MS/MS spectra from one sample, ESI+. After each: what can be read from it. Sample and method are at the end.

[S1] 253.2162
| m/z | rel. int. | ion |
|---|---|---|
| 55.0551 | 18 | C4H7+ |
| 57.0706 | 47 | C4H9+ |
| 67.0550 | 33 | C5H7+ |
| 69.0707 | 38 | C5H9+ |
| 79.0548 | 22 | C6H7+ |
| 81.0705 | 57 | C6H9+ |
| 83.0862 | 30 | C6H11+ |
| 85.1018 | 99 | C6H13+ |
| 95.0861 | 49 | C7H11+ |
| 97.1018 | 24 | C7H13+ |
| 107.0860 | 41 | C8H11+ |
| 109.1015 | 30 | C8H13+ |
| 113.0964 | 100 | C7H13O+ |
| 133.1015 | 27 | C10H13+ |
| 147.1170 | 18 |  |
| 217.1953 | 17 | C16H25+ |
| 235.2064 | 18 | C16H27O+ |
| 253.2161 | 26 | precursor |
Annotation: [M+H-H2O]+ of C16H30O3; best candidate, uncertain: 10-keto palmitic acid, CCCCCCC(=O)CCCCCCCCC(=O)O. Likely class: Fatty Acyls. Estimated probability 0.58. Eluted at 5.4 min.
Chance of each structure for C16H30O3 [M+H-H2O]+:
- 58% 10-keto palmitic acid, CCCCCCC(=O)CCCCCCCCC(=O)O
- 42% none of these

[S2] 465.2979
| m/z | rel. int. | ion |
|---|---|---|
| 69.0706 | 22 | C5H9+ |
| 71.0866 | 6 | C5H11+ |
| 81.0707 | 12 | C6H9+ |
| 93.0707 | 6 | C7H9+ |
| 95.0863 | 13 | C7H11+ |
| 109.1021 | 7 | C8H13+ |
| 119.0861 | 9 | C9H11+ |
| 133.1021 | 11 | C10H13+ |
| 139.1122 | 11 | C9H15O+ |
| 147.1175 | 5 | C11H15+ |
| 163.1486 | 6 | C12H19+ |
| 189.1642 | 5 | C14H21+ |
| 207.1750 | 6 | C14H23O+ |
| 237.2226 | 6 | C16H29O+ |
| 291.2321 | 9 | C19H31O2+ |
| 315.2308 | 14 | C19H32NaO2+ |
| 381.2396 | 10 | C23H34NaO3+ |
| 465.2968 | 100 | precursor |
Annotation: Tentative composition C28H42NaO4+. A better scan would help confirm this. Estimated probability 0.69. Eluted at 5.6 min.

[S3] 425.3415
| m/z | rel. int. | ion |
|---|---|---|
| 69.0706 | 13 | C5H9+ |
| 81.0706 | 15 | C6H9+ |
| 83.0864 | 5 | C6H11+ |
| 95.0861 | 14 | C7H11+ |
| 109.1014 | 12 | C8H13+ |
| 111.1175 | 4 | C8H15+ |
| 121.1016 | 4 | C9H13+ |
| 123.1173 | 7 | C9H15+ |
| 137.1333 | 6 | C10H17+ |
| 149.0964 | 6 | C10H13O+ |
| 149.1330 | 5 | C11H17+ |
| 165.0911 | 100 | C10H13O2+ |
| 191.1075 | 5 | C12H15O2+ |
| 203.1075 | 6 | C13H15O2+ |
| 205.1223 | 10 | C13H17O2+ |
| 425.3434 | 11 | precursor |
Annotation: [M+H]+ of C29H44O2; best candidate, uncertain: alpha-Tocotrienol, CC(C)=CCCC(C)=CCCC(C)=CCCC1(C)CCc2c(C)c(O)c(C)c(C)c2O1. Likely class: Prenol lipids. Estimated probability 0.66. Eluted at 5.4 min.
Chance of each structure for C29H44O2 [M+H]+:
- 66% alpha-Tocotrienol, CC(C)=CCCC(C)=CCCC(C)=CCCC1(C)CCc2c(C)c(O)c(C)c(C)c2O1
- 3% C=CC(=C(C)CCC=C(C)CCCC(C)C)C1(C)CCc2c(C)c(O)c(C)c(C)c2O1
- 31% none of these

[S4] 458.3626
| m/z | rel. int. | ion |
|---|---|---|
| 55.0551 | 5 | C4H7+ |
| 72.0815 | 88 | C4H10N+ |
| 95.0859 | 6 | C7H11+ |
| 109.1015 | 6 | C8H13+ |
| 118.0866 | 100 | C5H12NO2+ |
| 135.1167 | 5 | C10H15+ |
| 147.1164 | 4 | C11H15+ |
| 175.1484 | 4 | C13H19+ |
| 187.1479 | 5 | C14H19+ |
| 281.1236 | 5 |  |
| 323.2738 | 13 | C24H35+ |
| 341.2834 | 12 | C24H37O+ |
| 458.3689 | 20 | precursor |
Annotation: Likely valinolithocholic acid, CC(C)C(NC(=O)CCC(C)C1CCC2C3CCC4CC(O)CCC4(C)C3CCC12C)C(=O)O or a close isomer (C29H49NO4, [M+H-H2O]+). Likely class: Steroids and steroid derivatives. Estimated probability 0.76. Eluted at 5.5 min.
Chance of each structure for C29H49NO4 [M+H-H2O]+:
- 29% valinolithocholic acid, CC(C)C(NC(=O)CCC(C)C1CCC2C3CCC4CC(O)CCC4(C)C3CCC12C)C(=O)O
- 71% none of these

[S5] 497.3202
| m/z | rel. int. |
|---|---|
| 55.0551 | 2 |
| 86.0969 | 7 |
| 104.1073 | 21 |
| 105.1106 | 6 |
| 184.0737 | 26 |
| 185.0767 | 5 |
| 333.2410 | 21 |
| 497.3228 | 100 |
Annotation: By mass alone: 104.1073 C5H14NO+, 86.0969 C5H12N+. Possible markers: 104.1073 (choline). Eluted at 5.2 min.

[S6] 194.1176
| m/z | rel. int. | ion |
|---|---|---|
| 58.0659 | 13 | C3H8N+ |
| 107.0488 | 2 | C7H7O+ |
| 111.9685 | 3 |  |
| 135.0442 | 48 | C8H7O2+ |
| 194.1175 | 100 | precursor |
Annotation: [M]+ of C11H16NO2; best candidate, uncertain: (4-carboxyphenyl)methyl-trimethylazanium, C[N+](C)(C)Cc1ccc(C(=O)O)cc1. Estimated probability 0.58. Eluted at 5.4 min.
Chance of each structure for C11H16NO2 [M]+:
- 58% (4-carboxyphenyl)methyl-trimethylazanium, C[N+](C)(C)Cc1ccc(C(=O)O)cc1
- 6% (3-carboxyphenyl)methyl-trimethylazanium, C[N+](C)(C)Cc1cccc(C(=O)O)c1
- 36% none of these

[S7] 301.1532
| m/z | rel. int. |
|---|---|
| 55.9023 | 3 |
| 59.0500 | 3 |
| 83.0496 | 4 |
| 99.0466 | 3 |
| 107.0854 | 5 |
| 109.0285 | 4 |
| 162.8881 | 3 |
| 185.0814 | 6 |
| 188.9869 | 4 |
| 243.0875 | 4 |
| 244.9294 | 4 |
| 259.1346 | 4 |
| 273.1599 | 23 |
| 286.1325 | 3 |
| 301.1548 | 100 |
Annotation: Mass differences fit CO to 273.1599. By mass alone: 109.0285 C6H5O2+, 107.0854 C8H11+, 83.0496 C5H7O+. Eluted at 5.5 min.

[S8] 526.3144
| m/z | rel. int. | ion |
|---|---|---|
| 57.0706 | 19 | C4H9+ |
| 60.0452 | 9 | C2H6NO+ |
| 67.0549 | 5 | C5H7+ |
| 71.0862 | 16 | C5H11+ |
| 81.0704 | 8 | C6H9+ |
| 85.1018 | 7 | C6H13+ |
| 88.0398 | 68 | C3H6NO2+ |
| 95.0861 | 12 | C7H11+ |
| 98.9846 | 10 | H4O4P+ |
| 106.0503 | 31 | C3H8NO3+ |
| 155.0104 | 29 | C3H8O5P+ |
| 173.0218 | 10 | C3H10O6P+ |
| 341.3049 | 100 | C21H41O3+ |
| 341.3436 | 7 |  |
| 354.3004 | 11 | C21H40NO3+ |
| 421.2705 | 11 | C21H42O6P+ |
| 508.2885 | 17 |  |
| 520.4608 | 5 |  |
Annotation: A weak lead: LPS 18:0, C24H48NO9P, [M+H]+. Estimated probability 0.68. Eluted at 5.6 min.

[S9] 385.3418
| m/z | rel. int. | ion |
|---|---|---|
| 84.0814 | 100 | C5H10N+ |
| 93.0706 | 4 | C7H9+ |
| 121.1012 | 4 | C9H13+ |
| 130.0864 | 10 | C6H12NO2+ |
| 147.1134 | 5 | C6H15N2O2+ |
| 165.0911 | 24 | C10H13O2+ |
| 203.1065 | 5 |  |
| 205.1228 | 9 | C13H17O2+ |
| 231.1379 | 5 |  |
| 243.1380 | 6 |  |
| 322.3112 | 7 | C21H40NO+ |
| 385.3435 | 23 | precursor |
Annotation: Likely formula C22H44N2O3 ([M+H]+, ion C22H45N2O3+). Likely class: Carboxylic acids and derivatives. Estimated probability 0.93. Eluted at 5.1 min.
Chance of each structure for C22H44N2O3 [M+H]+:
- 18% 2-amino-6-(hexadecanoylamino)hexanoic acid, CCCCCCCCCCCCCCCC(=O)NCCCCC(N)C(=O)O
- 12% Lys-C16:0, CCCCCCCCCCCCCCCC(=O)NC(CCCCN)C(=O)O
- 70% none of these

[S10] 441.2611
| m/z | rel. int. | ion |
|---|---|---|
| 95.0861 | 2 | C7H11+ |
| 107.0856 | 2 | C8H11+ |
| 109.1020 | 3 | C8H13+ |
| 117.9049 | 2 |  |
| 121.1014 | 2 | C9H13+ |
| 155.0101 | 3 |  |
| 161.1327 | 2 | C12H17+ |
| 165.0914 | 11 | C10H13O2+ |
| 167.0706 | 2 | C9H11O3+ |
| 281.0092 | 2 |  |
| 325.1777 | 36 | C19H26NaO3+ |
| 325.2134 | 2 | C20H30NaO2+ |
| 441.2632 | 100 | precursor |
Annotation: [M+Na]+ of C25H38O5, probably Simvastatin, CCC(C)(C)C(=O)OC1CC(C)C=C2C=CC(C)C(CCC3CC(O)CC(=O)O3)C21. Likely class: Lactones. Estimated probability 0.73. Eluted at 5.5 min.
Chance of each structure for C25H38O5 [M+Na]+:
- 73% Simvastatin, CCC(C)(C)C(=O)OC1CC(C)C=C2C=CC(C)C(CCC3CC(O)CC(=O)O3)C21
- 5% CCC(CC)C(=O)OC1CC(C)C=C2C=CC(C)C(CCC3CC(O)CC(=O)O3)C21
- 22% none of these

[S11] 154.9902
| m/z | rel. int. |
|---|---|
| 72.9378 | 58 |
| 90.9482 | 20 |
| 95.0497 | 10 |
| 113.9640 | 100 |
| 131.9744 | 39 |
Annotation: Likely inorganic or metal-containing ion. Estimated probability 0.80. Eluted at 5.2 min.

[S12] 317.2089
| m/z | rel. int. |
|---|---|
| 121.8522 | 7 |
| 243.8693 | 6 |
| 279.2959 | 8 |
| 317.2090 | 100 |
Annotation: Tentative composition C18H30NaO3+. A better scan would help confirm this. Eluted at 5.4 min.

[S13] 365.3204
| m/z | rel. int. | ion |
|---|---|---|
| 83.0861 | 9 | C6H11+ |
| 129.0702 | 7 | C10H9+ |
| 143.0858 | 7 | C11H11+ |
| 155.0856 | 6 | C12H11+ |
| 169.1013 | 9 | C13H13+ |
| 170.1092 | 15 | C13H14+• |
| 171.1166 | 22 | C13H15+ |
| 183.1169 | 5 | C14H15+ |
| 184.1252 | 6 |  |
| 196.1244 | 7 | C15H16+• |
| 211.1482 | 45 | C16H19+ |
| 252.1875 | 11 | C19H24+• |
| 253.1959 | 9 | C19H25+ |
| 283.2421 | 69 | C21H31+ |
| 297.2584 | 19 | C22H33+ |
| 309.2574 | 19 | C23H33+ |
| 323.2734 | 5 | C24H35+ |
| 365.3199 | 100 | precursor |
Annotation: Tentative composition C27H41+. Estimated probability 0.75. Eluted at 5.4 min.
Chance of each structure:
- 9% Cc1cc2c(c3c1C(C(C)CCCC(C)C)CC3)CCC1CC(O)CCC21C as [M+H-H2O]+
- 5% Cc1c2c(cc3c1CCC1(C)C3CCC1C(C)CCCC(C)C)C=CCC2 as [M+H]+
- 86% none of these

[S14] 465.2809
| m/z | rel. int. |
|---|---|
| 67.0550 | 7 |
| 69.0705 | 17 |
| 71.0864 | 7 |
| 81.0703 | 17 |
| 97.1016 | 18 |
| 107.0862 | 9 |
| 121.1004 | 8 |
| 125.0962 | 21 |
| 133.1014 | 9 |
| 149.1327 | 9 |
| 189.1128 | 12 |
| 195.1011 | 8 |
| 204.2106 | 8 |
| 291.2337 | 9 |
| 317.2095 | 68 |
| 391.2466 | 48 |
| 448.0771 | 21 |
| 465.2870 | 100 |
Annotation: By mass alone: 149.1327 C11H17+, 133.1014 C10H13+, 125.0962 C8H13O+, 107.0862 C8H11+, 97.1016 C7H13+, 81.0703 C6H9+, 69.0705 C5H9+. Eluted at 5.3 min.

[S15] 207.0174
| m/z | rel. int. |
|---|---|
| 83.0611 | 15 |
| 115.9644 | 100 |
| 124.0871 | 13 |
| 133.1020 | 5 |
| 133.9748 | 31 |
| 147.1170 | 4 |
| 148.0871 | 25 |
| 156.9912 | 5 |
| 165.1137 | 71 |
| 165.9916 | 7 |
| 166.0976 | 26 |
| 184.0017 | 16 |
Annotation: By mass alone: 83.0611 C4H7N2+. Eluted at 5.2 min.

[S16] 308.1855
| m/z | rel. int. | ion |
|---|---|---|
| 57.0707 | 6 | C4H9+ |
| 67.0549 | 4 | C5H7+ |
| 71.0863 | 10 | C5H11+ |
| 81.0707 | 7 | C6H9+ |
| 85.1019 | 6 | C6H13+ |
| 95.0862 | 10 | C7H11+ |
| 108.0449 | 8 | C6H6NO+ |
| 110.0605 | 6 | C6H8NO+ |
| 136.0394 | 77 | C7H6NO2+ |
| 154.0499 | 9 | C7H8NO3+ |
| 155.1432 | 7 | C10H19O+ |
| 290.1749 | 36 | C17H24NO3+ |
| 308.1858 | 100 | precursor |
Annotation: [M+H]+ of C17H25NO4; best candidate, uncertain: 5-(decanoylamino)-2-hydroxybenzoic acid, CCCCCCCCCC(=O)Nc1ccc(O)c(C(=O)O)c1. Likely class: Benzene and substituted derivatives. Estimated probability 0.69. Eluted at 5.1 min.
Chance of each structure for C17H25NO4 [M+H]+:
- 69% 5-(decanoylamino)-2-hydroxybenzoic acid, CCCCCCCCCC(=O)Nc1ccc(O)c(C(=O)O)c1
- 31% none of these

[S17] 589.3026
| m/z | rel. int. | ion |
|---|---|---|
| 180.1019 | 39 | C10H14NO2+ |
| 297.1236 | 11 | C17H17N2O3+ |
| 299.1390 | 100 | C17H19N2O3+ |
| 303.1702 | 26 | C17H23N2O3+ |
| 464.2170 | 23 | C26H30N3O5+ |
Annotation: Tentatively C=CC1=C(C)C(Cc2[nH]c(Cc3[nH]c(C=C4NC(=O)C(C)=C4CC)c(C)c3CCC(=O)O)c(CCC(=O)O)c2C)NC1=O or a related isomer (C33H40N4O6, [M+H]+). Likely class: Tetrapyrroles and derivatives. Estimated probability 0.51. Eluted at 5.2 min.

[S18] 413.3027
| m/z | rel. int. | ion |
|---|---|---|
| 84.0814 | 7 | C5H10N+ |
| 88.9224 | 6 |  |
| 109.1013 | 6 | C8H13+ |
| 113.0004 | 6 |  |
| 116.0344 | 19 | C4H6NO3+ |
| 132.9614 | 7 |  |
| 145.0607 | 100 | C5H9N2O3+ |
| 158.8129 | 7 |  |
| 218.1852 | 6 |  |
| 256.2355 | 11 |  |
| 309.3719 | 12 |  |
| 312.2908 | 10 | C19H38NO2+ |
| 360.0807 | 8 |  |
| 395.2935 | 13 |  |
Annotation: Tentative composition C22H41N2O5+. This ion alone may not settle the call. Estimated probability 0.56. Eluted at 5.3 min.

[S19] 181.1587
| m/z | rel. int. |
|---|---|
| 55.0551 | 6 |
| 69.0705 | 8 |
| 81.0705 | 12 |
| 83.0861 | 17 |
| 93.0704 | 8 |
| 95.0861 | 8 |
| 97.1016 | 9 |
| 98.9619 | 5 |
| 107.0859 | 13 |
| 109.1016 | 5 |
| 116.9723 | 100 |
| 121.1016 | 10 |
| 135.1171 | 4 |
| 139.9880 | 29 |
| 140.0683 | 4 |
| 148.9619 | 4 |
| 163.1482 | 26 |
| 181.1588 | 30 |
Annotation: Composition C12H21O+; not identified further. Some main peaks are unassigned, so the spectrum may be mixed. Eluted at 5.4 min.

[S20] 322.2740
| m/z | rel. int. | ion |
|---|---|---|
| 62.0608 | 100 | C2H8NO+ |
| 67.0550 | 8 | C5H7+ |
| 81.0705 | 11 | C6H9+ |
| 93.0705 | 6 | C7H9+ |
| 95.0861 | 11 | C7H11+ |
| 109.1015 | 7 | C8H13+ |
| 121.1014 | 6 | C9H13+ |
| 261.2217 | 5 | C18H29O+ |
| 322.2743 | 22 | precursor |
Annotation: A weak lead: NAE 18:3, C20H35NO2, [M+H]+. Estimated probability 0.98. Eluted at 5.5 min.

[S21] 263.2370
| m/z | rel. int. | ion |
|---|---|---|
| 67.0549 | 24 | C5H7+ |
| 81.0705 | 47 | C6H9+ |
| 93.0702 | 15 | C7H9+ |
| 95.0860 | 41 | C7H11+ |
| 105.0704 | 10 | C8H9+ |
| 107.0858 | 14 | C8H11+ |
| 109.1016 | 37 | C8H13+ |
| 119.0860 | 14 | C9H11+ |
| 121.1014 | 19 | C9H13+ |
| 123.1170 | 18 | C9H15+ |
| 133.1015 | 18 | C10H13+ |
| 135.1168 | 14 | C10H15+ |
| 147.1171 | 15 | C11H15+ |
| 149.1328 | 11 | C11H17+ |
| 161.1322 | 14 | C12H17+ |
| 175.1487 | 9 | C13H19+ |
| 245.2263 | 50 | C18H29+ |
| 263.2372 | 100 | precursor |
Annotation: Composition C18H31O+; not identified further. Likely class: Fatty Acyls. Estimated probability 1.00. Eluted at 5.5 min.

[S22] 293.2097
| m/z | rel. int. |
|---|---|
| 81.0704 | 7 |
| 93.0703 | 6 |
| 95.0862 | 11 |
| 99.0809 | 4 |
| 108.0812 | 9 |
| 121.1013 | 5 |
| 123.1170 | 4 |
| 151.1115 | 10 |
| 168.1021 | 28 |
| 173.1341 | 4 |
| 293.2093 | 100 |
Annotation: By mass alone: 123.1170 C9H15+, 121.1013 C9H13+, 99.0809 C6H11O+, 95.0862 C7H11+, 93.0703 C7H9+, 81.0704 C6H9+. Eluted at 5.4 min.

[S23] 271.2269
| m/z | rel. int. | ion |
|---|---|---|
| 81.0706 | 75 | C6H9+ |
| 95.0861 | 85 | C7H11+ |
| 105.0705 | 38 | C8H9+ |
| 107.0860 | 58 | C8H11+ |
| 109.1017 | 96 | C8H13+ |
| 119.0859 | 58 | C9H11+ |
| 121.1014 | 58 | C9H13+ |
| 123.1171 | 64 | C9H15+ |
| 133.1013 | 46 | C10H13+ |
| 147.1170 | 66 | C11H15+ |
| 149.1325 | 70 | C11H17+ |
| 159.1171 | 57 |  |
| 161.1327 | 95 |  |
| 163.1488 | 49 |  |
| 173.1324 | 36 | C13H17+ |
| 175.1485 | 79 | C13H19+ |
| 201.1642 | 70 | C15H21+ |
| 215.1794 | 100 |  |
Annotation: Composition C16H31O3+; not identified further. Estimated probability 0.98. Eluted at 5.4 min.

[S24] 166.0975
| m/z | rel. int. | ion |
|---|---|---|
| 84.0449 | 5 | C4H6NO+ |
| 115.9644 | 53 |  |
| 116.9723 | 17 |  |
| 124.0872 | 100 | C6H10N3+ |
| 125.0711 | 8 | C6H9N2O+ |
| 133.9748 | 15 |  |
| 142.9669 | 14 |  |
| 166.0976 | 39 | precursor |
Annotation: Likely formula C8H11N3O ([M+H]+, ion C8H12N3O+). A better scan would help confirm this. Estimated probability 0.88. Eluted at 5.2 min.

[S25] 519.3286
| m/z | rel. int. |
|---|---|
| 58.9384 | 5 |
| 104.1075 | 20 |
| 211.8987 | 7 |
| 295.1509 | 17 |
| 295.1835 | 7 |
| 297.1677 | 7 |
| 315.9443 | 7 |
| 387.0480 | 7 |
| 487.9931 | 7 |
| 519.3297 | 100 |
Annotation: Tentative composition C28H48NaO7+. A better scan would help confirm this. Eluted at 5.2 min.

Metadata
Organism or sample type: Homo sapiens
MS platform: Q Exactive
Sample: time: visit T1; material: feces; clinical group: rheumatoid arthritis; treatment: anti-inflammatory diet; extract: methanol-water (1:1); method: C18 reverse phase, ESI positive, Q Exactive
Project: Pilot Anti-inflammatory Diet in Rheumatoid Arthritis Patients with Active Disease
Tags: rheumatoid arthritis, diet
